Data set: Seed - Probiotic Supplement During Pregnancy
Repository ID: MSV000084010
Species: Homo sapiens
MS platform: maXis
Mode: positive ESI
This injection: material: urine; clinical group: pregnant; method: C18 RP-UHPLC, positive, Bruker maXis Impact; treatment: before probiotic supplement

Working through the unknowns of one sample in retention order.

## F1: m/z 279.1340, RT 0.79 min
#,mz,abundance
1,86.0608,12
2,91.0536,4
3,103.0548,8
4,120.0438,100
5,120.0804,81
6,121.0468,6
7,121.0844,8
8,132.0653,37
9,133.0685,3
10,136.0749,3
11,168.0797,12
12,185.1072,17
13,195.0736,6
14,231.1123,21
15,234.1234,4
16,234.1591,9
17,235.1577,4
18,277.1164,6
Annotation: Likely formula C14H18N2O4 ([M+H]+, ion C14H19N2O4+). Likely class: Carboxylic acids and derivatives. A better scan would help confirm this. (p = 0.80).
Annotated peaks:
86.0608: C4H8NO+
103.0548: C8H7+
120.0438: C7H6NO+
120.0804: C8H10N+
132.0653: C5H10NO3+
168.0797: C12H10N+
185.1072: C12H13N2+
231.1123: C13H15N2O2+

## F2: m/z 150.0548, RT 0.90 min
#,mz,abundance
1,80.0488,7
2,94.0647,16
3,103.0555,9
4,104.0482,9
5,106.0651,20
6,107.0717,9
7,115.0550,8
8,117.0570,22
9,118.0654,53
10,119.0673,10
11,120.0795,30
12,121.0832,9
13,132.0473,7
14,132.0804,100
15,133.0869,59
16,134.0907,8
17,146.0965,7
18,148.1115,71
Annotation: Ion formula probably C8H8NO2+. Much of the strong signal is not assigned to this ion.

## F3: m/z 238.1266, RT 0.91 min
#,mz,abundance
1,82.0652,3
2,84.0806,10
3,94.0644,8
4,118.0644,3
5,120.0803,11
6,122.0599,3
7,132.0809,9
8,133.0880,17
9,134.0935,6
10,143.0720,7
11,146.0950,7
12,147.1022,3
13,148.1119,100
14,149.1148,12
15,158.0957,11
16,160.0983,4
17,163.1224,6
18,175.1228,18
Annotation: The ion is C12H17N2O3+. The selected precursor is its M+1 isotope peak. (p = 0.97)

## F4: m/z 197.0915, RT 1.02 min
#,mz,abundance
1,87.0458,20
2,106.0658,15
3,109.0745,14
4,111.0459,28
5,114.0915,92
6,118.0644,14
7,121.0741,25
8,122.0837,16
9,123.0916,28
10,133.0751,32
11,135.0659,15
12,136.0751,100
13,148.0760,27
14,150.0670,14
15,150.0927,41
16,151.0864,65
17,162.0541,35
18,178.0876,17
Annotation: Likely formula C9H12N2O3 ([M+H]+, ion C9H13N2O3+). (p = 0.79).
Annotated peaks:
106.0658: C7H8N+
114.0915: C6H12NO+
118.0644: C8H8N+
122.0837: C7H10N2+•
123.0916: C7H11N2+
133.0751: C8H9N2+
136.0751: C8H10NO+
151.0864: C8H11N2O+
162.0541: C9H8NO2+

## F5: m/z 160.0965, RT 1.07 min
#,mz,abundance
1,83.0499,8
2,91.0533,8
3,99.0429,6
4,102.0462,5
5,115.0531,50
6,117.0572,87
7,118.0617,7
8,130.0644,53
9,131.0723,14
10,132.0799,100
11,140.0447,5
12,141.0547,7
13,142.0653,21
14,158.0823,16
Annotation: Ion formula probably C7H14NO3+. Much of the strong signal is not assigned to this ion.

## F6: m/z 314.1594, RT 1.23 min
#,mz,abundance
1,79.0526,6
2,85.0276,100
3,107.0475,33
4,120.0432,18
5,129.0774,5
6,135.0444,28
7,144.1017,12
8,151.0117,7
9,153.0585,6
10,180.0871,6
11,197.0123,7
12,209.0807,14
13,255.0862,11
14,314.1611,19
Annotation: Likely formula C15H23NO6 ([M+H]+, ion C15H24NO6+). Likely class: Fatty Acyls. (p = 0.92).
Annotated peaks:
85.0276: C4H5O2+
120.0432: C7H6NO+
135.0444: C8H7O2+
144.1017: C7H14NO2+
180.0871: C6H14NO5+
209.0807: C11H13O4+
255.0862: C12H15O6+
314.1611: precursor

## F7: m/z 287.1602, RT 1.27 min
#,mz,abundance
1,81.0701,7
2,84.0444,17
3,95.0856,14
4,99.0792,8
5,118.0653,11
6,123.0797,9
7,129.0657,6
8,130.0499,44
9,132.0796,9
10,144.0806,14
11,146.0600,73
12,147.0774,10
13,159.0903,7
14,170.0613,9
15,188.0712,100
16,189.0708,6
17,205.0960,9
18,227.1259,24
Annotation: Likely formula C13H22N2O5 ([M+H]+, ion C13H23N2O5+). Likely class: Carboxylic acids and derivatives. (p = 0.93).
Annotated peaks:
81.0701: C6H9+
84.0444: C4H6NO+
95.0856: C7H11+
118.0653: C8H8N+
123.0797: C8H11O+
129.0657: C5H9N2O2+
130.0499: C5H8NO3+
132.0796: C9H10N+
144.0806: C10H10N+
146.0600: C9H8NO+
205.0960: C11H13N2O2+

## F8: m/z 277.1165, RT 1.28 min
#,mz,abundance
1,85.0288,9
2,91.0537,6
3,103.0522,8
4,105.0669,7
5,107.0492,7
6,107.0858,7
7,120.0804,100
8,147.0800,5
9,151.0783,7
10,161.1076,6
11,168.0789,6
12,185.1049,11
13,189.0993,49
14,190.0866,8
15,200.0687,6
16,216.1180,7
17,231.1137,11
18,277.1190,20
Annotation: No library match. No confident formula. Low-mass fragments fit 161.1076 C10H13N2+, 120.0804 C8H10N+, 107.0858 C8H11+, 107.0492 C7H7O+, 91.0537 C7H7+, 85.0288 C4H5O2+.

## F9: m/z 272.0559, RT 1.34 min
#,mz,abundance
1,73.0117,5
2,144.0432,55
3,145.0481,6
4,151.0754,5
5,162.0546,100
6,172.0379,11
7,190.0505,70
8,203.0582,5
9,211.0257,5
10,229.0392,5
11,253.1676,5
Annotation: Likely formula C9H15NO5S ([M+Na]+, ion C9H15NNaO5S+). Likely class: Carboxylic acids and derivatives. This ion alone may not settle the call. (p = 0.85).
Annotated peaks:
144.0432: C9H6NO+
162.0546: C9H8NO2+
190.0505: C5H13NNaO3S+

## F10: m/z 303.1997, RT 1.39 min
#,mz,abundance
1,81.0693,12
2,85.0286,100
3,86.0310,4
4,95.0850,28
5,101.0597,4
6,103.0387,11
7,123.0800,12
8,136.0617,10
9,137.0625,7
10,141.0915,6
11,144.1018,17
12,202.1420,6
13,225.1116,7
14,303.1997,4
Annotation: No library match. No confident formula. Low-mass fragments fit 136.0617 C5H6N5+, 103.0387 C4H7O3+, 95.0850 C7H11+, 85.0286 C4H5O2+, 81.0693 C6H9+.

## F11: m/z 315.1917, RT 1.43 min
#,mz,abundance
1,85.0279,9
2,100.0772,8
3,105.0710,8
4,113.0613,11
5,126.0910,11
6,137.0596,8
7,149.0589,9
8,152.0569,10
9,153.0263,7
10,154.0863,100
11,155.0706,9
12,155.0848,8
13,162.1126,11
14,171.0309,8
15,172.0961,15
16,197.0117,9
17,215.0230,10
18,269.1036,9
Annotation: Ion formula probably C15H27N2O5+. (p = 0.57).
Annotated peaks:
85.0279: C4H5O2+
126.0910: C7H12NO+
137.0596: C8H9O2+
149.0589: C9H9O2+
152.0569: C7H8N2O2+•
154.0863: C8H12NO2+
155.0706: C8H11O3+
155.0848: C12H11+
162.1126: C7H16NO3+
172.0961: C8H14NO3+

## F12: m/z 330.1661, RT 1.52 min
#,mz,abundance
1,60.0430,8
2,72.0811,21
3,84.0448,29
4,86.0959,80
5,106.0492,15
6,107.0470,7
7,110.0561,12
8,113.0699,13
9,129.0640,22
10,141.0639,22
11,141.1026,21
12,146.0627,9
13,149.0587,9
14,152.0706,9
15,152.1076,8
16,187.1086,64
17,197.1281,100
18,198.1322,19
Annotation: Likely formula C14H23N3O6 ([M+H]+, ion C14H24N3O6+). (p = 0.76).
Annotated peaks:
72.0811: C4H10N+
84.0448: C4H6NO+
86.0959: C5H12N+
106.0492: C3H8NO3+
113.0699: C5H9N2O+
141.1026: C7H13N2O+
149.0587: C9H9O2+
152.0706: C8H10NO2+
152.1076: C9H14NO+
197.1281: C10H17N2O2+

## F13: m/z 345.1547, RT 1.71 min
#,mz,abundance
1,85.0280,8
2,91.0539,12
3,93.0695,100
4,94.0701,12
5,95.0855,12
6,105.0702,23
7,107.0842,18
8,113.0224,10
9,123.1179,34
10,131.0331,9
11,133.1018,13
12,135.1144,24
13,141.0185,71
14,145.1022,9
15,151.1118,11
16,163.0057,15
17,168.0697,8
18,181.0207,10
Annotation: Ion formula probably C16H25O8+. (p = 0.85).
Annotated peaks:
85.0280: C4H5O2+
91.0539: C7H7+
93.0695: C7H9+
95.0855: C7H11+
105.0702: C8H9+
113.0224: C5H5O3+
131.0331: C5H7O4+
133.1018: C10H13+
141.0185: C6H5O4+
151.1118: C10H15O+

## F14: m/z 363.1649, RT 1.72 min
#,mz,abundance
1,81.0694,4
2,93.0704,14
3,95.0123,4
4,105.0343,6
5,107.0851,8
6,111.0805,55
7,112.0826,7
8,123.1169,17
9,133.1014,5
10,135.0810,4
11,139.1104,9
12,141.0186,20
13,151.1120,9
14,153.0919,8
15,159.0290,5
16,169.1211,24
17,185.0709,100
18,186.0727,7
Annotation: Ion formula probably C16H27O9+. (p = 0.56).
Annotated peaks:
81.0694: C6H9+
93.0704: C7H9+
107.0851: C8H11+
111.0805: C7H11O+
123.1169: C9H15+
133.1014: C10H13+
141.0186: C6H5O4+
151.1120: C10H15O+
159.0290: C6H7O5+
169.1211: C10H17O2+

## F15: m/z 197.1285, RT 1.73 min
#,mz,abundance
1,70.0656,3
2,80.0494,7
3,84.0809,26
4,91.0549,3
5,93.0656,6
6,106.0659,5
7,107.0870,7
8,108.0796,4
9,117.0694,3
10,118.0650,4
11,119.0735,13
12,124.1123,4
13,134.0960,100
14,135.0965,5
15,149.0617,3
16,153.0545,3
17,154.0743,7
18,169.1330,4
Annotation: [M+H]+ of C10H16N2O2; best candidate, uncertain: alpha-Amino-1H-pyrrole-1-hexanoic acid, NC(CCCCn1cccc1)C(=O)O. Likely class: Carboxylic acids and derivatives. (p = 0.56).
Annotated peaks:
80.0494: C5H6N+
84.0809: C5H10N+
93.0656: C2H9N2O2+
106.0659: C7H8N+
119.0735: C8H9N+•
124.1123: C8H14N+
134.0960: C9H12N+
Chance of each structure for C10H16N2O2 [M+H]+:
alpha-Amino-1H-pyrrole-1-hexanoic acid, NC(CCCCn1cccc1)C(=O)O 0.56
2-amino-6-(1H-pyrrol-2-yl)hexanoic acid, NC(CCCCc1ccc[nH]1)C(=O)O 0.05
other 0.39

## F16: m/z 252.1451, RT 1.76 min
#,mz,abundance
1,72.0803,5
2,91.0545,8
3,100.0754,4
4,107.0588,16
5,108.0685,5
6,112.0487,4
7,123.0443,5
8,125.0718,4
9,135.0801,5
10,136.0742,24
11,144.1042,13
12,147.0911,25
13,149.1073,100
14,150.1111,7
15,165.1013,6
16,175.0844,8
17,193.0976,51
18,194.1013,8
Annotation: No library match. Ranked ion formulas (unconfirmed): C11H18N5O2+ (73% of fragment height). Low-mass fragments fit 149.1073 C9H13N2+, 147.0911 C9H11N2+.

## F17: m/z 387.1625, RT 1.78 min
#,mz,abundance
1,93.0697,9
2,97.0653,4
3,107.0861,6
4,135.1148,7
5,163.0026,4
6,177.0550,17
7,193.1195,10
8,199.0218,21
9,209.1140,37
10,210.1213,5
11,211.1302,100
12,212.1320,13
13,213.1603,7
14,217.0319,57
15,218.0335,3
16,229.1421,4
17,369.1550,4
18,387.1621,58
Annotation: Likely formula C16H28O9 ([M+Na]+, ion C16H28NaO9+). (p = 0.88).
Annotated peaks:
93.0697: C7H9+
107.0861: C8H11+
177.0550: C10H9O3+
193.1195: C10H18NaO2+
199.0218: C6H8NaO6+
209.1140: C10H18NaO3+
211.1302: C10H20NaO3+
217.0319: C6H10NaO7+
387.1621: precursor

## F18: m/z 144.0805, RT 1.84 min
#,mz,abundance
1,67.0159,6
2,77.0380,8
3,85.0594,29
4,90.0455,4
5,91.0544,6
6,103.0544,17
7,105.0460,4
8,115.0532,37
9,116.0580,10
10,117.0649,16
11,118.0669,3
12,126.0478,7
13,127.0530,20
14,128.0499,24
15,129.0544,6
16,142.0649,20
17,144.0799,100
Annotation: The ion is C10H10N+. Likely class: Indoles and derivatives. A better scan would help confirm this. (p = 0.94).
Annotated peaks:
77.0380: C6H5+
90.0455: C7H6+•
91.0544: C7H7+
103.0544: C8H7+
115.0532: C9H7+
127.0530: C10H7+
128.0499: C9H6N+
144.0799: precursor

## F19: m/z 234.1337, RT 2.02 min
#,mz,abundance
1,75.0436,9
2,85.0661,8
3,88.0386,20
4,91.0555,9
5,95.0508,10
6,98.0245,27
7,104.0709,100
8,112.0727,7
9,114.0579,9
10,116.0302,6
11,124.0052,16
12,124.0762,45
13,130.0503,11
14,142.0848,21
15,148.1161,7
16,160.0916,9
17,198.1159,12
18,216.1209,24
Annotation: Ion formula probably C10H20NO5+. The call may need more than this one scan. (p = 0.75).
Annotated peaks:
75.0436: C3H7O2+
88.0386: C3H6NO2+
104.0709: C4H10NO2+
124.0762: C7H10NO+
130.0503: C5H8NO3+
Chance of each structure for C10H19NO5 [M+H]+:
Hopantenic acid, CC(C)(CO)C(O)C(=O)NCCCC(=O)O 0.14
Methyl pantothenate, COC(=O)CCNC(=O)C(O)C(C)(C)CO 0.06
other 0.80

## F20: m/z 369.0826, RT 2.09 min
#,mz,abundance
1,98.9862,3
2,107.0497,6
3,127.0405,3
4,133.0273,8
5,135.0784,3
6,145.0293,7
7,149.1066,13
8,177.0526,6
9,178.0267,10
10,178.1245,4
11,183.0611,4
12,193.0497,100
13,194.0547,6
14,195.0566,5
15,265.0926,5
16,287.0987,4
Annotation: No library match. No confident formula. Precursor loses C6H8O6 to 193.0497. Low-mass fragments fit 149.1066 C9H13N2+.

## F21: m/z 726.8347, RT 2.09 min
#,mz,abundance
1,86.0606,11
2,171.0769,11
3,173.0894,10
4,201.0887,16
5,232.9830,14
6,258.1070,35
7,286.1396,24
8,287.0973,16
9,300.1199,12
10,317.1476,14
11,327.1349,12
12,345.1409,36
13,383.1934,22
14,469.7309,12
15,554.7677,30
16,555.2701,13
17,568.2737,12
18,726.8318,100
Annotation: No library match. No confident formula. Low-mass fragments fit 86.0606 C4H8NO+.

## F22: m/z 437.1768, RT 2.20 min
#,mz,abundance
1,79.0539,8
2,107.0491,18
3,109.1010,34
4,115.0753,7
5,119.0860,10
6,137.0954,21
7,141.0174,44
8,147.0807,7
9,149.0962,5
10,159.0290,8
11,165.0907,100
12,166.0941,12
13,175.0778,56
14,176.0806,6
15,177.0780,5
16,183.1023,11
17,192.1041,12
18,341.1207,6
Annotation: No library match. No confident formula. Low-mass fragments fit 149.0962 C10H13O+, 119.0860 C9H11+, 115.0753 C6H11O2+, 109.1010 C8H13+, 107.0491 C7H7O+, 79.0539 C6H7+.

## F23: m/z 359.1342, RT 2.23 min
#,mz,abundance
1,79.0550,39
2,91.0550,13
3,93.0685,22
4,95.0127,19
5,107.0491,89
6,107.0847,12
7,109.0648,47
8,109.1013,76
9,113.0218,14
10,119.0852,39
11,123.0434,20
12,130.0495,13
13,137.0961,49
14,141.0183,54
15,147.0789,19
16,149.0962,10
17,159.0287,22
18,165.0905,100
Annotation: Likely formula C16H22O9 ([M+H]+, ion C16H23O9+). (p = 0.78).
Annotated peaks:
79.0550: C6H7+
91.0550: C7H7+
95.0127: C5H3O2+
107.0491: C7H7O+
107.0847: C8H11+
109.0648: C7H9O+
109.1013: C8H13+
119.0852: C9H11+
123.0434: C7H7O2+
137.0961: C9H13O+
141.0183: C6H5O4+
149.0962: C10H13O+
159.0287: C6H7O5+
165.0905: C10H13O2+

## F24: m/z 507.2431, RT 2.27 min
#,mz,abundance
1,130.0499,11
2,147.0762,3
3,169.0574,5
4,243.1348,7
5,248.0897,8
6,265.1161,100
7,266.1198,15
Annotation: Ion formula probably C22H36N4NaO8+. Likely class: Carboxylic acids and derivatives. (p = 0.80).
Annotated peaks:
130.0499: C5H8NO3+
243.1348: C14H20NaO2+
265.1161: C11H18N2NaO4+

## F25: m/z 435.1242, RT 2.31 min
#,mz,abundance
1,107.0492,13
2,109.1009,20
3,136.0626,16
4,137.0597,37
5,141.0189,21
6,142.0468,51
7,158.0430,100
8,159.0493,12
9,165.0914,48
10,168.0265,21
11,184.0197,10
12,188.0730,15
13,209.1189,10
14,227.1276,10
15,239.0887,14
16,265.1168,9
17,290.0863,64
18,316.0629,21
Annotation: [M+Na]+ of C15H20N6O8; best candidate, uncertain: N6-Threonylcarbamoyladenosine, CC(O)C(NC(=O)Nc1ncnc2c1ncn2C1OC(CO)C(O)C1O)C(=O)O. (p = 0.64).
Annotated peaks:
107.0492: C7H7O+
109.1009: C8H13+
136.0626: C7H8N2O+•
137.0597: C8H9O2+
141.0189: C6H5O4+
142.0468: C4H9NNaO3+
165.0914: C10H13O2+
168.0265: C5H7NNaO4+
Chance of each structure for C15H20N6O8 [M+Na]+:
N6-Threonylcarbamoyladenosine, CC(O)C(NC(=O)Nc1ncnc2c1ncn2C1OC(CO)C(O)C1O)C(=O)O 0.64
other 0.36
